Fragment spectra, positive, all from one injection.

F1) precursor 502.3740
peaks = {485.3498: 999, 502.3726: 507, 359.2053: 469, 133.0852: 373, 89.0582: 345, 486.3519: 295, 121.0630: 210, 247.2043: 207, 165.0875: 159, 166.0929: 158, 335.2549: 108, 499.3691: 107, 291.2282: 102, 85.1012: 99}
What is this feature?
Best ion formula, uncertain: C27H52NO7+. This scan alone may not settle the call. RT 6.4 min.

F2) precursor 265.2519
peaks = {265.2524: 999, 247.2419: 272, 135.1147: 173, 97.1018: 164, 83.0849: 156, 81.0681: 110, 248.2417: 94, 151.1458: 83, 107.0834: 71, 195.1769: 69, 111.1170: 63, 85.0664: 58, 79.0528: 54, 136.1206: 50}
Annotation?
The ion is C18H33O+. This scan alone may not settle the call. RT 6.4 min.

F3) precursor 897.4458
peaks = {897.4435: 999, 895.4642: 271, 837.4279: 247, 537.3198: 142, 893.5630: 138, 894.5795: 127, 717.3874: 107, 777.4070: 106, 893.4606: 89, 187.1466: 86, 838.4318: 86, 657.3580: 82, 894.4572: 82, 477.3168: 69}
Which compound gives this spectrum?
Best ion formula, uncertain: C43H70NaO18+. This scan alone may not settle the call. RT 6.5 min.
Assigned peaks: 187.1466 = C14H19+; 537.3198 = C31H46NaO6+; 657.3580 = C35H54NaO10+; 777.4070 = C41H61O14+; 897.4435 = C43H70NaO18+ precursor

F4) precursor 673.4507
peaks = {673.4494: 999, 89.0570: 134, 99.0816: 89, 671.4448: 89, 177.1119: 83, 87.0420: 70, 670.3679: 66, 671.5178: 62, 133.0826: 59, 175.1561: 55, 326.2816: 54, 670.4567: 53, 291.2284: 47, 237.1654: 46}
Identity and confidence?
Best ion formula, uncertain: C36H65O11+. This scan alone may not settle the call. RT 6.5 min.

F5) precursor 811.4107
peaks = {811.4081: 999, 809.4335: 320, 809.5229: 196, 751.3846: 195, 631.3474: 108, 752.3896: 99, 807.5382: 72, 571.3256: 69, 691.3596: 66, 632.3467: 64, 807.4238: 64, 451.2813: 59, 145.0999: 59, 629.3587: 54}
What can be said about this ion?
Best ion formula, uncertain: C39H64NaO16+. This scan alone may not settle the call. RT 6.5 min.

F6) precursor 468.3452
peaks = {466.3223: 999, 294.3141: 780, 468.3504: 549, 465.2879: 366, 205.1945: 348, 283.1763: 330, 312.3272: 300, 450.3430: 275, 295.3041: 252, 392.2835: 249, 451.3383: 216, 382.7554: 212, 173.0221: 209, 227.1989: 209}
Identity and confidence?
The ion is C23H51NO6P+. This scan alone may not settle the call. RT 6.5 min.

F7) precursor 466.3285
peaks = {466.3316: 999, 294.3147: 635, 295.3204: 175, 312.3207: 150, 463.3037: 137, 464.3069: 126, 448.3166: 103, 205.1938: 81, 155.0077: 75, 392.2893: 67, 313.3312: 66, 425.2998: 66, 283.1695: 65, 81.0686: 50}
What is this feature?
Likely the lipid LPE O-18:1 (C23H48NO6P, [M+H]+). RT 6.5 min.
Assigned peaks: 205.1938 = C15H25+; 294.3147 = C20H40N+; 392.2893 = C20H43NO4P+; 425.2998 = C21H46O6P+; 448.3166 = C23H47NO5P+; 466.3316 = C23H49NO6P+ precursor

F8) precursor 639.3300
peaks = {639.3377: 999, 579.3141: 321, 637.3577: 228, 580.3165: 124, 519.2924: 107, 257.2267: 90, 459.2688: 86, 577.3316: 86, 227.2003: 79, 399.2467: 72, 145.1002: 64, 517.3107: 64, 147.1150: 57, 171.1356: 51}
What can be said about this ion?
Low-mass fragments fit 145.1002 C11H13+. RT 6.5 min.

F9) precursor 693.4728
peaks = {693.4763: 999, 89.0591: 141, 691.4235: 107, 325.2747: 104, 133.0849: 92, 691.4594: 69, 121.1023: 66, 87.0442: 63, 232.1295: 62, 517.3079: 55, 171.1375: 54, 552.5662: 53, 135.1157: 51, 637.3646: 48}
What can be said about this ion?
Best ion formula, uncertain: C36H69O12+. This scan alone may not settle the call. RT 6.5 min.

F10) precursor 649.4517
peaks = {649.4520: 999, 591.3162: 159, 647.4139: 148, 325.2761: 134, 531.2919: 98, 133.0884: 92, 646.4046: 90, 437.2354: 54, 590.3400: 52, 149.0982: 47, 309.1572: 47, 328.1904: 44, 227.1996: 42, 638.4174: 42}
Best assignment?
Best ion formula, uncertain: C32H66NaO11+. This scan alone may not settle the call. RT 6.5 min.

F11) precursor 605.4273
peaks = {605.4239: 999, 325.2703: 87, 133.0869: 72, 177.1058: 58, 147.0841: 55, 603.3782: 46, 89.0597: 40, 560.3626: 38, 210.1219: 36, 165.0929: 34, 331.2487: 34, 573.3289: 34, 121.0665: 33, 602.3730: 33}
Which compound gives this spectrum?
Best ion formula, uncertain: C30H62NaO10+. This scan alone may not settle the call. RT 6.5 min.

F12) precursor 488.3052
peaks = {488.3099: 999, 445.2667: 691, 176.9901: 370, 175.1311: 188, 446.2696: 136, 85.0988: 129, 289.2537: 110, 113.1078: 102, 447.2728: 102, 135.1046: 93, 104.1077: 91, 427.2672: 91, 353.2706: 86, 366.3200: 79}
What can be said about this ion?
Low-mass fragments fit 113.1078 C6H13N2+, 104.1077 C5H14NO+. RT 6.5 min.

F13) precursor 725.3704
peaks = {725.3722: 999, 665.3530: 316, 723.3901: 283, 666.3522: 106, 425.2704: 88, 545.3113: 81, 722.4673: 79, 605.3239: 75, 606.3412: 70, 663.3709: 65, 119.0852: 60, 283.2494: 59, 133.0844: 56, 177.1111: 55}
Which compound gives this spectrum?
Best ion formula, uncertain: C35H58NaO14+. This scan alone may not settle the call. RT 6.6 min.

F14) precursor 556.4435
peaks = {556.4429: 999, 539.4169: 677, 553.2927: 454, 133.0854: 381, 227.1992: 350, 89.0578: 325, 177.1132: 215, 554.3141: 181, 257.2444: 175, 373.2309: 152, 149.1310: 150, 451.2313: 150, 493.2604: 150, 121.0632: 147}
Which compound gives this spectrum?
Best ion formula, uncertain: C28H62NO9+. RT 6.6 min.

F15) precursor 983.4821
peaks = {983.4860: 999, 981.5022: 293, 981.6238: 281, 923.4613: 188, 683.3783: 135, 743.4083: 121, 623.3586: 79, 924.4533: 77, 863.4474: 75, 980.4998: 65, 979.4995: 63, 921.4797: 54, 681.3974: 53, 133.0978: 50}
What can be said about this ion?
Best ion formula, uncertain: C47H76NaO20+. This scan alone may not settle the call. RT 6.6 min.
Assigned peaks: 743.4083 = C34H63O17+; 921.4797 = C46H74NaO17+; 983.4860 = C47H76NaO20+ precursor

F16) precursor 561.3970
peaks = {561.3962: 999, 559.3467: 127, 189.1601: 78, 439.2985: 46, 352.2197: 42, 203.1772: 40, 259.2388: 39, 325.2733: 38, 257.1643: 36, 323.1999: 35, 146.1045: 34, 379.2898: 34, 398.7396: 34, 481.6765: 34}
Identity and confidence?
Best ion formula, uncertain: C28H58NaO9+. This scan alone may not settle the call. RT 6.6 min.

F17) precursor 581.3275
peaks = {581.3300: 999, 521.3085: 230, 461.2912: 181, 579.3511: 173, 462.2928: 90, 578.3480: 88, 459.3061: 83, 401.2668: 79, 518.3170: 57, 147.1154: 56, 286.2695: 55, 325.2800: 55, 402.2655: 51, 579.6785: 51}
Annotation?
Best ion formula, uncertain: C31H49O10+. This scan alone may not settle the call. RT 6.6 min.

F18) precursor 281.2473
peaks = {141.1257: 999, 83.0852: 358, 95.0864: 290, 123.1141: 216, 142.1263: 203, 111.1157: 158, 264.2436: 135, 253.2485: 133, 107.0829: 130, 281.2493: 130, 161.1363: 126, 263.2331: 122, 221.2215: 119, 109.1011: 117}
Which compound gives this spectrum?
The ion is C18H33O2+. Some main peaks are unassigned, so the spectrum may be mixed. RT 6.6 min.

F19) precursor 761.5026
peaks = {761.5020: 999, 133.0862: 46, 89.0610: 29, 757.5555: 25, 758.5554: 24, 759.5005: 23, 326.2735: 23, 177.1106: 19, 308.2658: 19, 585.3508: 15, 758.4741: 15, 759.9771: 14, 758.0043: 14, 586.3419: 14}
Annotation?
Best ion formula, uncertain: C40H73O13+. This scan alone may not settle the call. RT 6.6 min.

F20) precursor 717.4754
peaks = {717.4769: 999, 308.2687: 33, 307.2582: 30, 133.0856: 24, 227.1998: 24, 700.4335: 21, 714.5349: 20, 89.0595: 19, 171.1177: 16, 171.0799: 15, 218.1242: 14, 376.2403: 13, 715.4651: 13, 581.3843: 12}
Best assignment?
Best ion formula, uncertain: C38H69O12+. This scan alone may not settle the call. RT 6.7 min.

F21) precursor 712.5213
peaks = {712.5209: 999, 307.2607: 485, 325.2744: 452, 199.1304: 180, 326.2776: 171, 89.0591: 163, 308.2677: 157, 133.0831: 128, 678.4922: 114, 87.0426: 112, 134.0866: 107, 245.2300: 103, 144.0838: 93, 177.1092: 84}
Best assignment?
Best ion formula, uncertain: C36H74NO12+. This scan alone may not settle the call. RT 6.7 min.

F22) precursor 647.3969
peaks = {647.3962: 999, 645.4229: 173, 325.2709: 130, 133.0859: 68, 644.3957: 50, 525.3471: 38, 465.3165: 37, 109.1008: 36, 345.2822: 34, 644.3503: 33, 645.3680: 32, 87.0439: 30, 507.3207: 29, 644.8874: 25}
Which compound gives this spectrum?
Low-mass fragments fit 133.0859 C6H13O3+, 109.1008 C8H13+, 87.0439 C4H7O2+. Commonly read as 133.0859 (polyethylene glycol unit), though other structures fit. RT 6.7 min.

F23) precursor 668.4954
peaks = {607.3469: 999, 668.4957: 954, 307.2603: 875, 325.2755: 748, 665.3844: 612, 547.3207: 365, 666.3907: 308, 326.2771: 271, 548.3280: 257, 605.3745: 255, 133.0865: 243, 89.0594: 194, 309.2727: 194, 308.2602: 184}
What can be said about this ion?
Best ion formula, uncertain: C34H70NO11+. This spectrum alone may not be enough to confirm it. RT 6.7 min.

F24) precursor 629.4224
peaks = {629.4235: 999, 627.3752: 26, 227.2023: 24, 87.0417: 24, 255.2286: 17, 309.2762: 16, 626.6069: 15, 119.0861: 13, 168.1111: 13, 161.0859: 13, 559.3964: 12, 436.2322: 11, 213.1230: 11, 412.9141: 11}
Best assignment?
Best ion formula, uncertain: C34H61O10+. This scan alone may not settle the call. RT 6.7 min.

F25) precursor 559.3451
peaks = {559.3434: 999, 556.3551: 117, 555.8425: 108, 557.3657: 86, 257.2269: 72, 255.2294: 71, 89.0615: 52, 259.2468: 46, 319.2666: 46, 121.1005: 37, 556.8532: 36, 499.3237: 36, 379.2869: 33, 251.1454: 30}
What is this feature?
The ion is C27H52NaO10+. Another ion of the same compound would help confirm this. RT 6.7 min.

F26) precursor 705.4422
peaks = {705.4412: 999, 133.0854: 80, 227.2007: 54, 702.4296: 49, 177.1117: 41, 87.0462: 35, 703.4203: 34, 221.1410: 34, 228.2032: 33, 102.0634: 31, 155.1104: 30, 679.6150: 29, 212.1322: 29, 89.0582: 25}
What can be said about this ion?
Best ion formula, uncertain: C36H65O13+. This scan alone may not settle the call. RT 6.7 min.

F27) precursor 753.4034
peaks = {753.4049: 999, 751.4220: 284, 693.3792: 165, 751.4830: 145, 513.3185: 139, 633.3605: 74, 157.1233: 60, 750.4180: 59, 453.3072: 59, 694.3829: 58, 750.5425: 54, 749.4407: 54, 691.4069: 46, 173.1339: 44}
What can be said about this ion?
Neutral losses: C2H4O2 to 693.3792. RT 6.7 min.

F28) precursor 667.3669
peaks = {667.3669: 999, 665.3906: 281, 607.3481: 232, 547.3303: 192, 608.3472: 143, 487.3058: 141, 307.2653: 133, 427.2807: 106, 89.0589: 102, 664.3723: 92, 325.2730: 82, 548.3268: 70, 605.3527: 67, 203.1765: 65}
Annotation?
Neutral losses: C6H12O6 to 487.3058. Low-mass fragments fit 89.0589 C4H9O2+. Commonly read as 89.0589 (polyethylene glycol unit), though other structures fit. RT 6.7 min.

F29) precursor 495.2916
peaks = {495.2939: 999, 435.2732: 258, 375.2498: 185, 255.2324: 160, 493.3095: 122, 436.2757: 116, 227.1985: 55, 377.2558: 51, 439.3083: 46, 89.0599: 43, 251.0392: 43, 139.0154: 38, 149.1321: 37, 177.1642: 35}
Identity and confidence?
Best ion formula, uncertain: C25H44NaO8+. This scan alone may not settle the call. RT 6.7 min.
Assigned peaks: 89.0599 = C4H9O2+; 149.1321 = C11H17+; 177.1642 = C13H21+; 255.2324 = C16H31O2+; 495.2939 = C25H44NaO8+ precursor

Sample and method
Species: Homo sapiens
Mass spectrometer: maXis
Study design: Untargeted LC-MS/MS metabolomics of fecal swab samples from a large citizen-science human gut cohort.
Clinical group: unhealthy (not otherwise specified)
Material: feces
Extract: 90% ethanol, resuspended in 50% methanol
Title: AmericanGut3K dataset
Repository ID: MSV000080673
